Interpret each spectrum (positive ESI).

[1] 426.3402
59.0628 5
71.0866 2
89.0605 10 C4H9O2+
100.1129 8
133.0873 12
149.0274 2
171.1743 3 C11H23O+
177.1108 5
215.1986 4
219.1734 2
259.2275 2
279.1252 3
283.1747 23 C12H27O7+ (C9H21N lost)
285.2403 5
288.9364 4
297.1329 10
321.2639 3
336.8641 4
353.2022 4
354.8743 4
365.2959 2
391.2243 5
409.1569 3
409.3156 80 C21H45O7+ (NH3 lost)
409.4100 2
426.3434 100 C21H48NO7+ precursor
What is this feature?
C21H48NO7+; most likely C21H44O7 as [M+NH4]+. No structure assigned. Class: Organooxygen compounds. (p = 0.87). Retention time: 1.0 min.
Chance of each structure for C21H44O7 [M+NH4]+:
CCCCCCCCCOCCOCCOCCOCCOCCOCCO (45%)
not listed (55%)

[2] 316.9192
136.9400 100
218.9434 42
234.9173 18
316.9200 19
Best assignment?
Likely salt cluster ion: C4H9O8PNaK2+. (p = 0.97). Retention time: 0.5 min.

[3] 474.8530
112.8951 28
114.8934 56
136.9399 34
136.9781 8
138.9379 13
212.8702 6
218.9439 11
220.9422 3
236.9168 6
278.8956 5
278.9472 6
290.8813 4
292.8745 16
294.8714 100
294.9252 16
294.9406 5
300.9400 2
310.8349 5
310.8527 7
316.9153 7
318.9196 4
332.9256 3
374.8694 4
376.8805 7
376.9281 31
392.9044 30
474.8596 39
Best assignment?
Likely inorganic or metal-containing ion. (p = 0.80). Retention time: 0.4 min.

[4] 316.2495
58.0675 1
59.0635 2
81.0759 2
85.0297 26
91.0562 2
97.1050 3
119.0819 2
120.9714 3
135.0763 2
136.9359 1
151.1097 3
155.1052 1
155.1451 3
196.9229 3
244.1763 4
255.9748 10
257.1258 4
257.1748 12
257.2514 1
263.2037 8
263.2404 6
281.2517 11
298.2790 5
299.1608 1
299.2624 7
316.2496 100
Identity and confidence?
Best ion formula, uncertain: C17H34NO4+. This scan alone may not settle the call. Retention time: 0.5 min.

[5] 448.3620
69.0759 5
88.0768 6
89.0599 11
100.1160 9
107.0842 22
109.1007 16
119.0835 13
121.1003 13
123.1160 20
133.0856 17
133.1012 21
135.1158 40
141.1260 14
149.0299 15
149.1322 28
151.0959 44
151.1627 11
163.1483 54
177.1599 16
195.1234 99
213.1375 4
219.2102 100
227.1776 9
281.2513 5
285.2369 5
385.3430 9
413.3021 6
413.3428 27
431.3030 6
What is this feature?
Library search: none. Formula candidates: C24H50NO6+ (score 0.50, explains 55%). Low-mass fragments fit 163.1483 C12H19+, 149.1322 C11H17+, 133.1012 C10H13+, 109.1007 C8H13+, 89.0599 C4H9O2+, 88.0768 C4H10NO+. Retention time: 1.1 min.

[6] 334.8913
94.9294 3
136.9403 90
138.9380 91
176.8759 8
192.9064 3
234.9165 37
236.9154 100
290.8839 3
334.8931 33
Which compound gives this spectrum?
Likely inorganic or metal-containing ion. (p = 0.80). Retention time: 0.5 min.

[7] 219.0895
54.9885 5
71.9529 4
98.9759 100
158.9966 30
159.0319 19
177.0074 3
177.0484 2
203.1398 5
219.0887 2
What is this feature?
Likely metal adduct ion. (p = 0.71). Retention time: 0.2 min.

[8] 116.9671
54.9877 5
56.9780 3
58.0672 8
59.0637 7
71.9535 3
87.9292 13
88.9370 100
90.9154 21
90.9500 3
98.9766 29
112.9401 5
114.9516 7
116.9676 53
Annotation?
Likely inorganic or metal-containing ion. (p = 0.80). Retention time: 0.1 min.

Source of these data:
Species: Mus musculus
Run details: method: QTOF positive mode; material: sciatic nerve; strain: BTBR; time: 36 weeks of age; treatment: high-fat diet (54% kcal lard); genotype: ob/+ heterozygote
Study: Metabolomics Workbench ST000780 - GNPS - High fat diet and sciatic nerves functions
Repository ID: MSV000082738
